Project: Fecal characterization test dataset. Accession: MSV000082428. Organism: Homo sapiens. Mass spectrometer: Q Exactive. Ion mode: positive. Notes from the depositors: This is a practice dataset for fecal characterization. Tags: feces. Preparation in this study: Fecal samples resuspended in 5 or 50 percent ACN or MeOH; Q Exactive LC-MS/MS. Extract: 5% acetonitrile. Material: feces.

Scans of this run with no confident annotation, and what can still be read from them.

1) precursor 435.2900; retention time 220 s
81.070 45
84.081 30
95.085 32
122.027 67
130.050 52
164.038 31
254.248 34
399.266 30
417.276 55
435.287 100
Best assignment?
Fragments with one fitting formula: 130.050 C5H8NO3+, 95.085 C7H11+, 84.081 C5H10N+, 81.070 C6H9+. Often a marker: 84.081 (lysine or pipecolate immonium); isomers are possible. No formula scored well. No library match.

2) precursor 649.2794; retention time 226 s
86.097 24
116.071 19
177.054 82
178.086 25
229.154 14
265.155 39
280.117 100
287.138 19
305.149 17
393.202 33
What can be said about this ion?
Fragments with one fitting formula: 116.071 C5H10NO2+, 86.097 C5H12N+. Often a marker: 86.097 (leucine or isoleucine immonium); isomers are possible. Tentative formulas, best first: C28H45N2O15+ (100% of fragment height). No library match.

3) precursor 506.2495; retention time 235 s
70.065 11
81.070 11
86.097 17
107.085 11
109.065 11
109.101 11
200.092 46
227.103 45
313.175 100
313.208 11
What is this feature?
Fragments with one fitting formula: 109.101 C8H13+, 109.065 C7H9O+, 107.085 C8H11+, 86.097 C5H12N+, 81.070 C6H9+, 70.065 C4H8N+. Often a marker: 86.097 (leucine or isoleucine immonium); isomers are possible. Tentative formulas, best first: C25H36N3O8+ (92% of fragment height). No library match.

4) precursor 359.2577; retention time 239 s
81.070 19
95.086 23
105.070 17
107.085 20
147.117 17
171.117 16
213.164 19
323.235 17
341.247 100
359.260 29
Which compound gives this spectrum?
Likely formula C23H38O5 ([M+H-2H2O]+, ion C23H35O3+). Confidence 0.82.
Structure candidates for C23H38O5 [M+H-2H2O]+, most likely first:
  9% Norcholic acid, CC(CC(=O)O)C1CCC2C3C(O)CC4CC(O)CCC4(C)C3CC(O)C12C
  4% Noravicholic acid, CC(CC(=O)O)C1C(O)CC2C3C(O)CC4CC(O)CCC4(C)C3CCC21C
  87% something else
Peaks:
  81.070 = C6H9+
  95.086 = C7H11+
  105.070 = C8H9+
  107.085 = C8H11+
  147.117 = C11H15+
  171.117 = C13H15+
  213.164 = C16H21+
  323.235 = C23H31O+
  341.247 = C23H33O2+
  359.260 = C23H35O3+ precursor

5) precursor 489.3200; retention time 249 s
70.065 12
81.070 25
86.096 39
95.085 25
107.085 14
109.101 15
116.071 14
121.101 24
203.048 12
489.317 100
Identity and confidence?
Fragments with one fitting formula: 121.101 C9H13+, 116.071 C5H10NO2+, 109.101 C8H13+, 107.085 C8H11+, 95.085 C7H11+, 86.096 C5H12N+, 81.070 C6H9+, 70.065 C4H8N+. Often a marker: 86.096 (leucine or isoleucine immonium), 70.065 (proline immonium); isomers are possible. No formula scored well. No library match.

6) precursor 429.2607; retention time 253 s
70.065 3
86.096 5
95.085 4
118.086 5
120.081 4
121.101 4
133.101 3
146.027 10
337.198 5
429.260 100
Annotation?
Fragments with one fitting formula: 133.101 C10H13+, 121.101 C9H13+, 120.081 C8H10N+, 118.086 C5H12NO2+, 95.085 C7H11+, 86.096 C5H12N+, 70.065 C4H8N+. Often a marker: 120.081 (phenylalanine immonium), 86.096 (leucine or isoleucine immonium), 70.065 (proline immonium); isomers are possible. Tentative formulas, best first: C22H41N2O2S2+ (100% of fragment height). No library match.

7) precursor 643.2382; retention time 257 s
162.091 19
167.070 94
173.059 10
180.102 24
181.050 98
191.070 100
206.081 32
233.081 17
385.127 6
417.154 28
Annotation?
Likely formula C33H38O13 ([M+H]+, ion C33H39O13+). Class: Furanoid lignans. Confidence 0.89.
Peaks:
  167.070 = C9H11O3+
  173.059 = C11H9O2+
  181.050 = C9H9O4+
  191.070 = C11H11O3+
  233.081 = C13H13O4+
  385.127 = C21H21O7+
  417.154 = C22H25O8+

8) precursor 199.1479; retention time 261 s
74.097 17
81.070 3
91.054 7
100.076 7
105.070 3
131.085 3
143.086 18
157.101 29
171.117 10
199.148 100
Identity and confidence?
Best ion formula, uncertain: C15H19+. Confidence 0.64.
Peaks:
  81.070 = C6H9+
  91.054 = C7H7+
  105.070 = C8H9+
  131.085 = C10H11+
  143.086 = C11H11+
  157.101 = C12H13+
  171.117 = C13H15+
  199.148 = C15H19+ precursor

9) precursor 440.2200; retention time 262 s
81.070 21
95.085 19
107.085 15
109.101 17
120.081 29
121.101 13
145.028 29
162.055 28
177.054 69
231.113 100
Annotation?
Fragments with one fitting formula: 121.101 C9H13+, 120.081 C8H10N+, 109.101 C8H13+, 107.085 C8H11+, 95.085 C7H11+, 81.070 C6H9+. Often a marker: 120.081 (phenylalanine immonium); isomers are possible. Tentative formulas, best first: C21H34N3O5S+ (100% of fragment height). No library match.

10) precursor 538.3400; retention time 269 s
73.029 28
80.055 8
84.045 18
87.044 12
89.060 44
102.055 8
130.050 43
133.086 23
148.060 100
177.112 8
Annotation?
Fragments with one fitting formula: 133.086 C6H13O3+, 130.050 C5H8NO3+, 102.055 C4H8NO2+, 89.060 C4H9O2+, 87.044 C4H7O2+, 84.045 C4H6NO+, 73.029 C3H5O2+. Often a marker: 133.086 (polyethylene glycol unit), 89.060 (polyethylene glycol unit), 84.045 (glutamate or glutamine fragment); isomers are possible. Tentative formulas, best first: C26H52NO8S+ (93% of fragment height). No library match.

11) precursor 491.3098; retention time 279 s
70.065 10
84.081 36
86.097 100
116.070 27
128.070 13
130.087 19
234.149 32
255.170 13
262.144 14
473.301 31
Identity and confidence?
Best ion formula, uncertain: C27H43N2O6+. This scan alone may not settle the call. Confidence 0.74.
Peaks:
  70.065 = C4H8N+
  84.081 = C5H10N+
  86.097 = C5H12N+
  116.070 = C5H10NO2+
  128.070 = C6H10NO2+
  130.087 = C6H12NO2+
  234.149 = C14H20NO2+
  255.170 = C13H23N2O3+
  262.144 = C15H20NO3+
  473.301 = C27H41N2O5+

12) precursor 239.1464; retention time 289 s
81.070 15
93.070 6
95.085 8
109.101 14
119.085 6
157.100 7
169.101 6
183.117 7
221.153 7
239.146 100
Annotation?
Best ion formula, uncertain: C14H23OS+. Confidence 0.55.
Peaks:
  81.070 = C6H9+
  93.070 = C7H9+
  95.085 = C7H11+
  109.101 = C8H13+
  119.085 = C9H11+
  157.100 = C12H13+
  239.146 = C14H23OS+ precursor

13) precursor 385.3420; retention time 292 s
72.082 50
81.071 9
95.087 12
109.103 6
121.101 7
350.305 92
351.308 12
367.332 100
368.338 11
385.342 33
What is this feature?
Likely formula C22H44N2O3 ([M+H]+, ion C22H45N2O3+). This scan alone may not settle the call. Confidence 0.90.
Peaks:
  121.101 = C9H13+
  350.305 = C22H40NO2+
  367.332 = C22H43N2O2+
  385.342 = C22H45N2O3+ precursor

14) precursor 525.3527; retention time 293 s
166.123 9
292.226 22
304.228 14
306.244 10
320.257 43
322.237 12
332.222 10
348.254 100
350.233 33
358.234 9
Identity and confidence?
Tentative formulas, best first: C28H49N2O7+ (96% of fragment height). Assuming C28H49N2O7+: fragment formulas: 350.233 C20H32NO4+, 348.254 C21H34NO3+, 332.222 C20H30NO3+, 322.237 C19H32NO3+, 320.257 C20H34NO2+, 306.244 C19H32NO2+, 304.228 C19H30NO2+, 292.226 C18H30NO2+, 166.123 C10H16NO+. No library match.

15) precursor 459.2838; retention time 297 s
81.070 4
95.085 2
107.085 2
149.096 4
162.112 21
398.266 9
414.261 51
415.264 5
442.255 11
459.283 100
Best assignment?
Likely formula C24H40N2O5 ([M+Na]+, ion C24H40N2NaO5+). Confidence 0.76.
Peaks:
  81.070 = C6H9+
  95.085 = C7H11+
  107.085 = C8H11+
  149.096 = C10H13O+
  162.112 = C7H16NO3+
  398.266 = C23H37NNaO3+
  414.261 = C23H37NNaO4+
  442.255 = C24H37NNaO5+
  459.283 = C24H40N2NaO5+ precursor

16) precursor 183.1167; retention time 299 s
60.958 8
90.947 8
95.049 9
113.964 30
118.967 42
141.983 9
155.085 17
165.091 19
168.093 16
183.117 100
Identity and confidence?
Best ion formula, uncertain: C14H15+. The call may need more than this one scan.

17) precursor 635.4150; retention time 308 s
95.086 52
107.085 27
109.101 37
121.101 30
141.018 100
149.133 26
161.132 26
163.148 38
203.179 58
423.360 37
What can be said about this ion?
Likely formula C36H58O9 ([M+H]+, ion C36H59O9+). Confidence 0.89.
Structure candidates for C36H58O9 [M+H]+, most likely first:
  17% soyasapogenol B 3-O-beta-glucuronide, CC1(C)CC(O)C2(C)CCC3(C)C(=CCC4C5(C)CCC(OC6OC(C(=O)O)C(O)C(O)C6O)C(C)(CO)C5CCC43C)C2C1
  83% something else
Peaks:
  95.086 = C7H11+
  107.085 = C8H11+
  109.101 = C8H13+
  121.101 = C9H13+
  141.018 = C6H5O4+
  149.133 = C11H17+
  161.132 = C12H17+
  163.148 = C12H19+
  203.179 = C15H23+

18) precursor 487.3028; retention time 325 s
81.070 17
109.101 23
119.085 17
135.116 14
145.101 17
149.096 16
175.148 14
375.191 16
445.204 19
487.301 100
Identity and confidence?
Likely formula C27H44O6 ([M+Na]+, ion C27H44NaO6+). This scan alone may not settle the call. Confidence 0.88.
Peaks:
  81.070 = C6H9+
  109.101 = C8H13+
  119.085 = C9H11+
  135.116 = C10H15+
  145.101 = C11H13+
  149.096 = C10H13O+
  175.148 = C13H19+
  487.301 = C27H44NaO6+ precursor

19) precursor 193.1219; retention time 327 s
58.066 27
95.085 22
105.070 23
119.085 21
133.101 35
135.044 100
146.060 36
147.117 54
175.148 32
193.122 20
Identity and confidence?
Likely formula C12H16O2 ([M+H]+, ion C12H17O2+). Confidence 0.90.
Structure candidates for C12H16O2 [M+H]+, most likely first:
  37% Senkyunolide A, CCCCC1OC(=O)C2=C1CCC=C2
  8% 5-methyl-2-oxatricyclo[6.3.1.04,12]dodec-7-en-3-one, CC1CC=C2CCCC3OC(=O)C1C23
  3% CCC1(C)C2OC(=O)C3C=CCCC321
  52% something else
Peaks:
  95.085 = C7H11+
  105.070 = C8H9+
  119.085 = C9H11+
  133.101 = C10H13+
  135.044 = C8H7O2+
  147.117 = C11H15+
  193.122 = C12H17O2+ precursor

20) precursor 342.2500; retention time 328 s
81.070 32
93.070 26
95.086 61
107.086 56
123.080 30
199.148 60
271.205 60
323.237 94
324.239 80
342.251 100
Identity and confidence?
The ion is C23H33O2+. The selected precursor is its M+1 isotope peak. Confidence 0.95.

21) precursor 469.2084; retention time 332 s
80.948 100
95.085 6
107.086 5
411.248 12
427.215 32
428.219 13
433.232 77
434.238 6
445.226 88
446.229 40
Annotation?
Precursor loses HCl to 433.232. Fragments with one fitting formula: 95.085 C7H11+. No formula scored well. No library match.

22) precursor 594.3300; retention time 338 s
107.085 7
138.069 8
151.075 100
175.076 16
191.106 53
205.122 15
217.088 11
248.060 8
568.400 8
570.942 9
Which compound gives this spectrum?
Fragments with one fitting formula: 107.085 C8H11+. Tentative formulas, best first: C28H52NO10S+ (69% of fragment height). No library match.

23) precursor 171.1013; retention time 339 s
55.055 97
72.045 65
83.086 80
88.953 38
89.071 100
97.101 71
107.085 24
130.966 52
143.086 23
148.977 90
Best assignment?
Best ion formula, uncertain: C9H15O3+. The call may need more than this one scan.

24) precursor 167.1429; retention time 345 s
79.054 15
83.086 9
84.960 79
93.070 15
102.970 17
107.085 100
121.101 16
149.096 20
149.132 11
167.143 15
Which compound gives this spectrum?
The ion is C11H19O+. Confidence 1.00.
Peaks:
  79.054 = C6H7+
  83.086 = C6H11+
  93.070 = C7H9+
  107.085 = C8H11+
  121.101 = C9H13+
  149.132 = C11H17+
  167.143 = C11H19O+ precursor

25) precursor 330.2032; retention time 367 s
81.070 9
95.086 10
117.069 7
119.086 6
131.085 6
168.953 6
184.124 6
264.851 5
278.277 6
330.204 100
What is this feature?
Best ion formula, uncertain: C18H29NNaO3+. Confidence 0.55.
Peaks:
  81.070 = C6H9+
  95.086 = C7H11+
  117.069 = C9H9+
  119.086 = C9H11+
  131.085 = C10H11+
  330.204 = C18H29NNaO3+ precursor

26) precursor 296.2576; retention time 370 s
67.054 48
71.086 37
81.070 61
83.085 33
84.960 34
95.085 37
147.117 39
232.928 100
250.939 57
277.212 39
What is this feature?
The ion is C18H34NO2+. Confidence 0.99.
Peaks:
  67.054 = C5H7+
  71.086 = C5H11+
  81.070 = C6H9+
  83.085 = C6H11+
  95.085 = C7H11+
  147.117 = C11H15+

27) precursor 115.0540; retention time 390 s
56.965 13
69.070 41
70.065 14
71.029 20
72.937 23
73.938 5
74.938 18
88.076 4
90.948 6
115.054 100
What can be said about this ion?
No formula scored well. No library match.

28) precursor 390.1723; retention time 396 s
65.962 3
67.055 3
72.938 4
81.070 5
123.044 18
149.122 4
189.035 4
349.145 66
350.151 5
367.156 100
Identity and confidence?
Fragments with one fitting formula: 123.044 C7H7O2+, 81.070 C6H9+. No formula scored well. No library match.

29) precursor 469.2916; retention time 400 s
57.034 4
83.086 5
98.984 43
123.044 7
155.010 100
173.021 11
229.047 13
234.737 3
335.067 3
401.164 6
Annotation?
Likely the lipid LPG O-16:1 (C22H45O8P, [M+H]+). Confidence 0.90.
Peaks:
  83.086 = C6H11+
  98.984 = H4O4P+
  123.044 = C7H7O2+
  155.010 = C3H8O5P+
  173.021 = C3H10O6P+
  229.047 = C6H14O7P+

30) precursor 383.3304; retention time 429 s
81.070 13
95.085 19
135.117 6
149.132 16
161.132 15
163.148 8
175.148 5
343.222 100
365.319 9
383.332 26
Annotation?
Best ion formula, uncertain: C27H43O+. Much of the strong signal is not assigned to this ion.

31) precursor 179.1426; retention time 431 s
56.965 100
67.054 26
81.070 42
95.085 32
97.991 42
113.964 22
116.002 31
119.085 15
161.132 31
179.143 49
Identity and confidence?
Likely formula C12H18O ([M+H]+, ion C12H19O+).

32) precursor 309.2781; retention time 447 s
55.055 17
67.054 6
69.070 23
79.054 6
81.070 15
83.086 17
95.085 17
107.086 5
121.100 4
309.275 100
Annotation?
Tentative formulas, best first: C20H37O2+ (81% of fragment height). Assuming C20H37O2+: fragments: 121.100 C9H13+, 107.086 C8H11+, 95.085 C7H11+, 83.086 C6H11+, 81.070 C6H9+, 79.054 C6H7+, 69.070 C5H9+, 67.054 C5H7+, 55.055 C4H7+. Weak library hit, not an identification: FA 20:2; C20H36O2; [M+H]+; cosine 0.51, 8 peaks.

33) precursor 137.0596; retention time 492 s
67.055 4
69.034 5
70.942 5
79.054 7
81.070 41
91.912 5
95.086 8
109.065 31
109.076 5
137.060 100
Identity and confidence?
Best ion formula, uncertain: C8H9O2+. Possibly formed in the source. Confidence 0.88.
Peaks:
  67.055 = C5H7+
  69.034 = C4H5O+
  79.054 = C6H7+
  81.070 = C6H9+
  109.065 = C7H9O+
  137.060 = C8H9O2+ precursor

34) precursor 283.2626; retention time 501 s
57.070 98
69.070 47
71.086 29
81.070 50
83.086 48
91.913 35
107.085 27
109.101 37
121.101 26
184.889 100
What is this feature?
The ion is C18H35O2+. Confidence 0.98.
Peaks:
  57.070 = C4H9+
  69.070 = C5H9+
  71.086 = C5H11+
  81.070 = C6H9+
  83.086 = C6H11+
  107.085 = C8H11+
  109.101 = C8H13+
  121.101 = C9H13+
